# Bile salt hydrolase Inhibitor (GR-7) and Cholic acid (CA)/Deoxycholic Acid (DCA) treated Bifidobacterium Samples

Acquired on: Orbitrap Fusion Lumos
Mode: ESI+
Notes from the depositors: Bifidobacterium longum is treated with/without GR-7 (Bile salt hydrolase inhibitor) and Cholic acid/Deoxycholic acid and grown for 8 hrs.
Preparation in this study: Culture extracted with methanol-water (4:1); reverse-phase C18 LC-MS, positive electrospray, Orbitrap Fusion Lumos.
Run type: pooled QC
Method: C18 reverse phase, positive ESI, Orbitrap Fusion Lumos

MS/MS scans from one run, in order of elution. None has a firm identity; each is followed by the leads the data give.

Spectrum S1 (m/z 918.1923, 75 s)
97.0282 42 C5H5O2+
112.0503 18 C4H6N3O+
136.0616 100 C5H6N5+
250.0933 12
268.1045 10
306.0493 11
348.0706 26
402.0710 11
420.0803 40
462.1021 55
555.1347 15
573.1452 45
638.0906 10
653.1091 14
656.0991 69
749.1323 35
767.1425 89
918.1888 21 precursor
Result: [M+H]+ of C29H37N13O18P2; a weak lead is Nc1ccn(C2OC(COP(=O)(O)OC3C(CO)OC(n4cnc5c(N)ncnc54)C3O)C(OP(=O)(O)OCC3OC(n4cnc5c(=O)[nH]c(N)nc54)C(O)C3O)C2O)c(=O)n1 or something close to it. Estimated probability 0.52.
Ranked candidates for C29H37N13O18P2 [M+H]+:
  0.35 Nc1ccn(C2OC(COP(=O)(O)OC3C(CO)OC(n4cnc5c(N)ncnc54)C3O)C(OP(=O)(O)OCC3OC(n4cnc5c(=O)[nH]c(N)nc54)C(O)C3O)C2O)c(=O)n1
  0.08 Nc1ccn(C2OC(COP(=O)(O)OC3C(COP(=O)(O)OC4C(CO)OC(n5cnc6c(N)ncnc65)C4O)OC(n4cnc5c(=O)[nH]c(N)nc54)C3O)C(O)C2O)c(=O)n1
  0.07 Nc1ccn(C2OC(COP(=O)(O)OC3C(CO)OC(n4cnc5c(=O)[nH]c(N)nc54)C3O)C(OP(=O)(O)OCC3OC(n4cnc5c(N)ncnc54)C(O)C3O)C2O)c(=O)n1
  0.05 Nc1ccn(C2OC(COP(=O)(O)OC3C(COP(=O)(O)OC4C(CO)OC(n5cnc6c(=O)[nH]c(N)nc65)C4O)OC(n4cnc5c(N)ncnc54)C3O)C(O)C2O)c(=O)n1
  0.04 Nc1ccn(C2OC(COP(=O)(O)OC3C(CO)OC(n4cnc5c(N)ncnc54)C3OP(=O)(O)OCC3OC(n4cnc5c(=O)[nH]c(N)nc54)C(O)C3O)C(O)C2O)c(=O)n1
  0.41 something else

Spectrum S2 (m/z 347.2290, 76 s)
84.0808 100 C5H10N+
86.0964 66 C5H12N+
129.1023 100 C6H13N2O+
130.0499 14 C5H8NO3+
133.0608 8 C4H9N2O3+
147.0765 9 C5H11N2O3+
173.1286 9 C8H17N2O2+ loss of C7H14N2O3
183.1129 8 C9H15N2O2+ loss of C6H16N2O3
187.1442 37 C9H19N2O2+ loss of C6H12N2O3
197.1649 8 C11H21N2O+ loss of C4H10N2O4
215.1392 9 C10H19N2O3+ loss of C5H12N2O2
216.0980 16 C8H14N3O4+ loss of C7H17NO
216.1345 9 C9H18N3O3+ loss of C6H13NO2
217.0821 21 C8H13N2O5+ loss of C7H18N2
228.1344 17 C10H18N3O3+ loss of C5H13NO2
234.1087 13 C8H16N3O5+ loss of C7H15N
329.1823 10
347.2292 58 precursor
Result: [M+H]+ of C15H30N4O5; a weak lead is Leu-Lys-Ser, CC(C)CC(N)C(=O)NC(CCCCN)C(=O)NC(CO)C(=O)O or something close to it. Likely class: Polypeptides. Estimated probability 0.51.

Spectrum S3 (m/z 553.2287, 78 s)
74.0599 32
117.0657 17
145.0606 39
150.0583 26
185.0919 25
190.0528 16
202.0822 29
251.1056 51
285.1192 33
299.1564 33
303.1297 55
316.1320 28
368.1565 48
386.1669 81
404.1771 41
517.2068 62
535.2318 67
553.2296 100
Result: Mass differences fit 2 H2O to 517.2068. Small ions: 145.0606 C5H9N2O3+, 117.0657 C4H9N2O2+, 74.0599 C3H8NO+.

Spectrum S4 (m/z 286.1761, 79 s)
70.0650 66 C4H8N+
72.0807 42 C4H10N+
86.0963 18 C5H12N+
116.0706 100 C5H10NO2+ loss of C8H14N2O2
141.1022 3
143.1180 43 C7H15N2O+ loss of C6H9NO3
169.0973 3
169.1337 17 C9H17N2O+ loss of C4H7NO3
171.1130 18 C8H15N2O2+ loss of C5H9NO2
187.1080 18 C8H15N2O3+ loss of C5H9NO
189.1234 2
197.1287 7 C10H17N2O2+ loss of C3H7NO2
286.1768 4 precursor
Result: [M+H]+ of C13H23N3O4; a weak lead is Ala-Val-Pro, CC(N)C(=O)NC(C(=O)N1CCCC1C(=O)O)C(C)C or something close to it. Estimated probability 0.51.
Ranked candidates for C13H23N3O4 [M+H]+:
  0.51 Ala-Val-Pro, CC(N)C(=O)NC(C(=O)N1CCCC1C(=O)O)C(C)C
  0.04 Val-Ala-Pro, CC(NC(=O)C(N)C(C)C)C(=O)N1CCCC1C(=O)O
  0.04 CC(C)CC(N)C(=O)NCC(=O)N1CCCC1C(=O)O
  0.41 something else

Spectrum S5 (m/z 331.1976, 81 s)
69.0697 7 C5H9+
84.0443 18 C4H6NO+
84.0807 8 C5H10N+
86.0963 100 C5H12N+
98.9841 14
129.1022 10 C6H13N2O+
130.0499 20 C5H8NO3+
131.1178 15 C6H15N2O+
136.0618 67
137.0589 21 C8H9O2+ loss of C6H18N4O3
137.0651 63
147.0764 33 C5H11N2O3+ loss of C9H16N2O2
157.1336 15 C8H17N2O+ loss of C6H10N2O4
200.1031 24 C8H14N3O3+ loss of C6H13NO2
201.0872 17 C8H13N2O4+ loss of C6H14N2O
218.1138 14 C8H16N3O4+ loss of C6H11NO
225.1237 11 C11H17N2O3+ loss of C3H10N2O2
242.1502 27 C11H20N3O3+ loss of C3H7NO2
Result: [M+H]+ of C14H26N4O5; a weak lead is Ile-Ala-Gln, CCC(C)C(N)C(=O)NC(C)C(=O)NC(CCC(N)=O)C(=O)O or something close to it. Estimated probability 0.51.
Ranked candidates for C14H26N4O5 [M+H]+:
  0.38 Ile-Ala-Gln, CCC(C)C(N)C(=O)NC(C)C(=O)NC(CCC(N)=O)C(=O)O
  0.62 something else

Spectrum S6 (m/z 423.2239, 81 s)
70.0650 7 C4H8N+
72.0806 5 C4H10N+
84.0443 4 C4H6NO+
84.0806 100 C5H10N+
101.1071 6 C5H13N2+
116.0705 26 C5H10NO2+
120.0806 11 C8H10N+
129.1021 77 C6H13N2O+
222.1235 6 C11H16N3O2+
240.1341 30 C11H18N3O3+ loss of C9H13NO3
241.1179 5 C11H17N2O4+ loss of C9H14N2O2
258.1447 10 C11H20N3O4+ loss of C9H11NO2
276.1552 6 C11H22N3O5+ loss of C9H9NO
277.1181 14 C14H17N2O4+ loss of C6H14N2O2
286.1761 5 C13H24N3O4+ loss of C7H7NO2
295.1289 6 C14H19N2O5+ loss of C6H12N2O
406.1982 5 C20H28N3O6+ loss of NH3
423.2237 87 precursor
Result: [M+H]+ of C20H30N4O6; probably Glu-Lys-Phe, NCCCCC(NC(=O)C(N)CCC(=O)O)C(=O)NC(Cc1ccccc1)C(=O)O or a near isomer. Estimated probability 0.71.
Ranked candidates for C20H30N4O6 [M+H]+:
  0.71 Glu-Lys-Phe, NCCCCC(NC(=O)C(N)CCC(=O)O)C(=O)NC(Cc1ccccc1)C(=O)O
  0.29 something else

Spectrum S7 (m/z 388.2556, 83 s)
84.0444 6 C4H6NO+
84.0808 88 C5H10N+
86.0964 11 C5H12N+
101.1074 6 C5H13N2+
129.1023 100 C6H13N2O+
130.0499 16 C5H8NO3+
147.0765 31 C5H11N2O3+
147.1128 3
152.1434 4
197.1650 13 C11H21N2O+ loss of C6H13N3O4
214.1916 2
224.1760 4 C12H22N3O+ loss of C5H12N2O4
225.1599 3
242.1865 17 C12H24N3O2+ loss of C5H10N2O3
260.1607 16 C11H22N3O4+ loss of C6H12N2O
260.1971 3
371.2296 4
388.2561 83 precursor
Result: Ion C17H34N5O5+, likely [M+H]+ of C17H33N5O5; structure open. Likely class: Polypeptides. Estimated probability 1.00.
Ranked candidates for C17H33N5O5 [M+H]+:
  0.14 Lys-Leu-Gln, CC(C)CC(NC(=O)C(N)CCCCN)C(=O)NC(CCC(N)=O)C(=O)O
  0.04 Lys-Ile-Gln, CCC(C)C(NC(=O)C(N)CCCCN)C(=O)NC(CCC(N)=O)C(=O)O
  0.82 something else

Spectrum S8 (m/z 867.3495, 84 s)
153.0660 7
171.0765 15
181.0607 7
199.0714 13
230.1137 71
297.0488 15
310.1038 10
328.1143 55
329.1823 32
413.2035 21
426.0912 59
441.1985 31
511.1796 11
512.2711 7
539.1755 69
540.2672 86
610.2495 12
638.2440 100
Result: Small ions: 171.0765 C7H11N2O3+, 153.0660 C7H9N2O2+.

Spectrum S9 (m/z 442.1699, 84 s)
70.0650 10 C4H8N+
86.0963 24 C5H12N+
87.0552 9 C3H7N2O+
115.0500 15 C4H7N2O2+
127.0500 4
128.1069 7 C7H14NO+
144.0766 100 C5H10N3O2+
173.1283 70 C8H17N2O2+
201.1233 19 C9H17N2O3+
242.0533 26 C5H13N3O6P+
257.1602 3
258.1446 7 C11H20N3O4+ loss of C3H9N2O5P
267.1442 3
326.1832 5 C12H29N3O5P+ loss of C2N2O4
327.1672 8 C12H28N2O6P+ loss of C2HN3O3
328.1827 14
344.1929 52 C14H26N5O5+ loss of H3PO4
442.1694 22 precursor
Result: Tentative composition C14H29N5O9P+. Estimated probability 0.51.

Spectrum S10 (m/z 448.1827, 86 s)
84.0444 19 C4H6NO+
101.0710 9 C4H9N2O+
130.0500 42 C5H8NO3+
130.0653 51 C9H8N+
132.0809 35 C9H10N+
142.0653 8 C10H8N+
147.0766 78 C5H11N2O3+
159.0919 100 C10H11N2+
170.0602 78 C11H8NO+
185.0560 13 C7H9N2O4+
202.0863 11 C12H12NO2+
245.0771 10 C9H13N2O6+
262.1036 40 C9H16N3O6+ loss of C11H10N2O
285.0874 37 C15H13N2O4+ loss of C5H13N3O3
302.1140 22 C15H16N3O4+ loss of C5H10N2O3
413.1465 8 C20H21N4O6+ loss of H2O + NH3
431.1567 60 C20H23N4O7+ loss of NH3
448.1833 27 precursor
Result: [M+H]+ of C20H25N5O7; probably NC(=O)CCC(NC(=O)C(CC(=O)O)NC(=O)C(N)Cc1c[nH]c2ccccc12)C(=O)O or a near isomer. Likely class: Polypeptides. Estimated probability 0.71.
Ranked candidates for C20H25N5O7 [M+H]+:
  0.71 NC(=O)CCC(NC(=O)C(CC(=O)O)NC(=O)C(N)Cc1c[nH]c2ccccc12)C(=O)O
  0.29 something else

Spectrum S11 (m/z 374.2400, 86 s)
84.0808 66 C5H10N+
86.0964 30 C5H12N+
129.1023 60 C6H13N2O+
130.0863 12 C6H12NO2+
133.0608 4 C4H9N2O3+
141.1023 9 C7H13N2O+
147.1129 21 C6H15N2O2+
155.1180 9 C8H15N2O+
183.1129 7 C9H15N2O2+ loss of C7H17N3O3
197.1649 6 C11H21N2O+ loss of C5H11N3O4
200.1395 30 C9H18N3O2+ loss of C7H14N2O3
228.1343 6 C10H18N3O3+ loss of C6H14N2O2
242.1863 8 C12H24N3O2+ loss of C4H8N2O3
246.1450 5 C10H20N3O4+ loss of C6H12N2O
260.1970 5 C12H26N3O3+ loss of C4H6N2O2
261.1559 5 C10H21N4O4+ loss of C6H11NO
357.2134 17 C16H29N4O5+ loss of NH3
374.2400 100 precursor
Result: [M+H]+ of C16H31N5O5; a weak lead is asparagylleucyllysine, CC(C)CC(NC(=O)C(N)CC(N)=O)C(=O)NC(CCCCN)C(=O)O or something close to it. Estimated probability 0.51.
Ranked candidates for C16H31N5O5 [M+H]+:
  0.20 asparagylleucyllysine, CC(C)CC(NC(=O)C(N)CC(N)=O)C(=O)NC(CCCCN)C(=O)O
  0.07 asparagylisoleucyllysine, CCC(C)C(NC(=O)C(N)CC(N)=O)C(=O)NC(CCCCN)C(=O)O
  0.73 something else

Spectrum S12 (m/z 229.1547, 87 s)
70.0650 100 C4H8N+ loss of C7H13NO3
71.0684 53
184.1527 3
Result: Ion C11H21N2O3+, likely [M+H]+ of C11H20N2O3; structure open. Likely class: Carboxylic acids and derivatives. Estimated probability 0.89.
Ranked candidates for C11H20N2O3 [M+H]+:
  0.15 Pro-ile, CCC(C)C(NC(=O)C1CCCN1)C(=O)O
  0.85 something else

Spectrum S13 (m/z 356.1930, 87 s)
83.0604 5 C4H7N2+
86.0965 9 C5H12N+
93.0448 4
95.0604 3
110.0713 100 C5H8N3+
138.0664 3
156.0769 11 C6H10N3O2+
166.0613 23 C7H8N3O2+ loss of C8H18N2O3
178.1340 14 C10H16N3+ loss of C5H10N2O5
190.1341 3
223.1555 16 C11H19N4O+ loss of C4H7NO4
225.0984 19 C9H13N4O3+ loss of C6H13NO2
234.1239 22 C12H16N3O2+ loss of C3H10N2O3
243.1090 27 C9H15N4O4+ loss of C6H11NO
251.1504 64 C12H19N4O2+ loss of C3H7NO3
321.1560 5 C15H21N4O4+ loss of H2O + NH3
338.1825 17 C15H24N5O4+ loss of H2O
356.1933 21 precursor
Result: [M+H]+ of C15H25N5O5; a weak lead is CC(C)CC(N)C(=O)NC(Cc1cnc[nH]1)C(=O)NC(CO)C(=O)O or something close to it. Estimated probability 0.52.
Ranked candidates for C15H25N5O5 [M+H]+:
  0.24 CC(C)CC(N)C(=O)NC(Cc1cnc[nH]1)C(=O)NC(CO)C(=O)O
  0.76 something else

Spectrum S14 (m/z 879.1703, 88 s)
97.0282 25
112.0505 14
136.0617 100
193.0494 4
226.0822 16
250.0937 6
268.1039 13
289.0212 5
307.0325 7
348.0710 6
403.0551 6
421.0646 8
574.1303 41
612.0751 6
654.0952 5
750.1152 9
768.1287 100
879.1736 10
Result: Small ions: 136.0617 C5H6N5+, 112.0505 C4H6N3O+, 97.0282 C5H5O2+. Possible markers: 136.0617 (protonated adenine).

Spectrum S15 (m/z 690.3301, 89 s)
86.0963 100 C5H12N+
187.1076 45 C8H15N2O3+
197.1283 24 C10H17N2O2+
215.1026 22 C9H15N2O4+
215.1389 23 C10H19N2O3+
227.0661 21 C9H11N2O5+
244.0927 33 C9H14N3O5+
312.1554 41 C14H22N3O5+
313.1585 32 C23H21O+
330.1659 55 C14H24N3O6+
331.1690 52 C23H23O2+
401.2397 30 C18H33N4O6+
402.2424 47
429.2337 25
430.2375 75
531.2850 21
558.2771 25 C24H40N5O10+ loss of C4H8N2O3
559.2802 91
Result: Ion C28H48N7O13+, likely [M+H]+ of C28H47N7O13; structure open. A better scan would help confirm this. Estimated probability 0.93.

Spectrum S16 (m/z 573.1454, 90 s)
97.0285 48 C5H5O2+
112.0507 9 C4H6N3O+
136.0620 83 C5H6N5+
181.0498 3
226.0826 13
250.0938 6 C10H12N5O3+
268.1045 10 C10H14N5O4+
309.0375 4
327.0482 2
462.1030 100
573.1460 3 precursor
Result: [M+H]+ of C19H25N8O11P; a weak lead is Nc1ccn(C2OC(CO)C(O)C2OP(=O)(O)OCC2OC(n3cnc4c(N)ncnc43)C(O)C2O)c(=O)n1 or something close to it. Estimated probability 0.53.
Ranked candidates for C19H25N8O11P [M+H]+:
  0.17 Nc1ccn(C2OC(COP(=O)(O)OC3C(CO)OC(n4cnc5c(N)ncnc54)C3O)C(O)C2O)c(=O)n1
  0.15 Nc1ccn(C2OC(COP(=O)(O)OC3C(O)C(CO)OC3n3cnc4c(N)ncnc43)C(O)C2O)c(=O)n1
  0.13 Nc1ccn(C2OC(CO)C(O)C2OP(=O)(O)OCC2OC(n3cnc4c(N)ncnc43)C(O)C2O)c(=O)n1
  0.05 CpA, Nc1ccn(C2OC(CO)C(OP(=O)(O)OCC3OC(n4cnc5c(N)ncnc54)C(O)C3O)C2O)c(=O)n1
  0.50 something else

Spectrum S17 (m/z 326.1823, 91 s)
69.0699 2
75.0553 3
83.0604 3
86.0964 20 C5H12N+
93.0448 3
95.0604 5 C5H7N2+
110.0713 86 C5H8N3+
143.1180 16 C7H15N2O+ loss of C7H9N3O3
156.0769 100 C6H10N3O2+ loss of C8H14N2O2
166.0613 5 C7H8N3O2+ loss of C7H16N2O2
213.0985 16 C8H13N4O3+ loss of C6H11NO
223.1553 2
234.1240 3
251.1505 8 C12H19N4O2+ loss of C2H5NO2
290.1617 2
291.1456 8 C14H19N4O3+ loss of H2O + NH3
308.1720 4
326.1828 28 precursor
Result: [M+H]+ of C14H23N5O4; a weak lead is CCC(C)C(NC(=O)CN)C(=O)NC(Cc1cnc[nH]1)C(=O)O or something close to it. Estimated probability 0.52.
Ranked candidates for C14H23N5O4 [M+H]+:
  0.38 CCC(C)C(NC(=O)CN)C(=O)NC(Cc1cnc[nH]1)C(=O)O
  0.05 CC(C)CC(NC(=O)CN)C(=O)NC(Cc1cnc[nH]1)C(=O)O
  0.57 something else

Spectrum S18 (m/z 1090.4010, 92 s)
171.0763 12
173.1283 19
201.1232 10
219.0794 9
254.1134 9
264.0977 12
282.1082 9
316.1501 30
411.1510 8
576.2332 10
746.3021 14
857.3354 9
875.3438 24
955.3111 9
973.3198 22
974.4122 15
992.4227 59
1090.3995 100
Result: Mass differences fit H3PO4 to 992.4227. Small ions: 173.1283 C8H17N2O2+, 171.0763 C7H11N2O3+.

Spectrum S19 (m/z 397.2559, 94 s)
84.0808 15 C5H10N+
86.0964 6 C5H12N+
95.0604 2
110.0713 56 C5H8N3+
129.1022 27 C6H13N2O+
156.0768 100 C6H10N3O2+
166.0611 5 C7H8N3O2+
178.1339 2
223.1554 3
231.1240 5
234.1237 5 C12H16N3O2+ loss of C6H17N3O2
242.1863 7 C12H24N3O2+ loss of C6H9N3O2
251.1502 13 C12H19N4O2+ loss of C6H14N2O2
266.1610 2
284.1353 4 C11H18N5O4+ loss of C7H15N
284.1717 6 C12H22N5O3+ loss of C6H11NO
397.2558 27 precursor
Result: [M+H]+ of C18H32N6O4; a weak lead is CC(C)CC(NC(=O)C(Cc1cnc[nH]1)NC(=O)C(N)CCCCN)C(=O)O or something close to it. Estimated probability 0.52.

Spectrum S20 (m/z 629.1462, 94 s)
97.0285 73 C5H5O2+
135.0302 3
152.0568 100 C5H6N5O+
153.0408 3
181.0497 8 C9H9O4+
248.0780 3
309.0372 12
327.0478 11
478.0972 72
629.1481 2 precursor
Result: Ion C20H26N10O12P+, likely [M+H]+ of C20H25N10O12P; structure open. Likely class: Purine nucleotides. Estimated probability 0.92.
Ranked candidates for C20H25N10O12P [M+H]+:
  0.26 Nc1nc2c(ncn2C2OC(COP(=O)(O)OC3C(CO)OC(n4cnc5c(=O)[nH]c(N)nc54)C3O)C(O)C2O)c(=O)[nH]1
  0.15 Nc1nc2c(ncn2C2OC(COP(=O)(O)OC3C(O)C(CO)OC3n3cnc4c(=O)[nH]c(N)nc43)C(O)C2O)c(=O)[nH]1
  0.09 Nc1nc2c(ncn2C2OC(COP(=O)(O)OCC3OC(n4cnc5c(=O)[nH]c(N)nc54)C(O)C3O)C(O)C2O)c(=O)[nH]1
  0.50 something else

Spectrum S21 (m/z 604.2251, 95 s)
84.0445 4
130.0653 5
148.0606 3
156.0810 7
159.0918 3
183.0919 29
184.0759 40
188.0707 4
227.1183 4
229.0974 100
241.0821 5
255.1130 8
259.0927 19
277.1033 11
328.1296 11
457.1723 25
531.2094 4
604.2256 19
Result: Small ions: 156.0810 C11H10N+, 130.0653 C9H8N+.

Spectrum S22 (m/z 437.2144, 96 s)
70.0650 18 C4H8N+
112.0868 10 C5H10N3+
115.0864 2 C5H11N2O+
120.0809 1 C8H10N+
140.0818 2 C6H10N3O+
157.1087 2 C6H13N4O+
175.1190 4 C6H15N4O2+
183.1243 5 C8H15N4O+
212.1031 2 C9H14N3O3+
213.0872 1
227.1139 4 C9H15N4O3+
255.1089 4 C10H15N4O4+ loss of C9H14N2O2
272.1353 4 C10H18N5O4+ loss of C9H11NO2
273.1194 7 C10H17N4O5+ loss of C9H12N2O
290.1460 25 C10H20N5O5+ loss of C9H9NO
322.1880 3 C15H24N5O3+ loss of C4H5NO3
420.1883 7 C19H26N5O6+ loss of NH3
437.2149 100 precursor
Result: [M+H]+ of C19H28N6O6; a weak lead is Arg-Asp-Phe, NC(N)=NCCCC(N)C(=O)NC(CC(=O)O)C(=O)NC(Cc1ccccc1)C(=O)O or something close to it. Likely class: Polypeptides. Estimated probability 0.58.
Ranked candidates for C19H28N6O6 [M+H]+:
  0.58 Arg-Asp-Phe, NC(N)=NCCCC(N)C(=O)NC(CC(=O)O)C(=O)NC(Cc1ccccc1)C(=O)O
  0.42 something else

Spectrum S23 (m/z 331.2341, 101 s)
69.0698 2
72.0807 7 C4H10N+
84.0808 63 C5H10N+
86.0964 25 C5H12N+
120.0655 2
120.0808 9 C8H10N+
129.1022 100 C6H13N2O+
130.0863 6 C6H12NO2+
147.1128 11 C6H15N2O2+ loss of C9H16N2O2
157.1336 7 C8H17N2O+ loss of C7H14N2O3
166.0863 3
171.1492 3
200.1394 3
201.1235 6 C9H17N2O3+ loss of C6H14N2O
218.1500 20 C9H20N3O3+ loss of C6H11NO
242.1864 10 C12H24N3O2+ loss of C3H7NO2
260.1971 3
331.2342 28 precursor
Result: [M+H]+ of C15H30N4O4; a weak lead is Lys-Ala-Leu, CC(C)CC(NC(=O)C(C)NC(=O)C(N)CCCCN)C(=O)O or something close to it. Estimated probability 0.52.
Ranked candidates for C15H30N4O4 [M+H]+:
  0.30 Lys-Ala-Ile, CCC(C)C(NC(=O)C(C)NC(=O)C(N)CCCCN)C(=O)O
  0.12 Lys-Ala-Leu, CC(C)CC(NC(=O)C(C)NC(=O)C(N)CCCCN)C(=O)O
  0.05 Lys-Ile-Ala, CCC(C)C(NC(=O)C(N)CCCCN)C(=O)NC(C)C(=O)O
  0.53 something else

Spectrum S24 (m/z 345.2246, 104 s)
60.0557 4
69.0699 2 C5H9+
70.0652 15 C4H8N+
75.0554 5 C2H7N2O+
86.0965 26 C5H12N+
112.0871 4 C5H10N3+
115.0868 3 C5H11N2O+
116.0708 9 C5H10NO2+
130.0977 4 C5H12N3O+
143.1181 33 C7H15N2O+
156.1134 2 C7H14N3O+ loss of C7H15N3O3
158.0926 12 C6H12N3O2+ loss of C8H17N3O2
171.1131 6 C8H15N2O2+ loss of C6H14N4O2
175.1192 34 C6H15N4O2+ loss of C8H14N2O2
215.1142 2 C8H15N4O3+ loss of C6H14N2O
310.1878 11 C14H24N5O3+ loss of H2O + NH3
328.1984 4 C14H26N5O4+ loss of NH3
345.2250 100 precursor
Result: [M+H]+ of C14H28N6O4; a weak lead is Gly-Ile-Arg, CCC(C)C(NC(=O)CN)C(=O)NC(CCCN=C(N)N)C(=O)O or something close to it. Estimated probability 0.52.

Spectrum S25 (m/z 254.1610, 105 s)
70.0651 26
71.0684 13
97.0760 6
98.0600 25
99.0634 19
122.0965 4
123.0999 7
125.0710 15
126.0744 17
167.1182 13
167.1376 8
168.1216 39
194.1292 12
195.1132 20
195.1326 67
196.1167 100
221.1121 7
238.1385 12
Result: Tentative composition C11H20N5O2+. Much of the strong signal is not assigned to this ion.
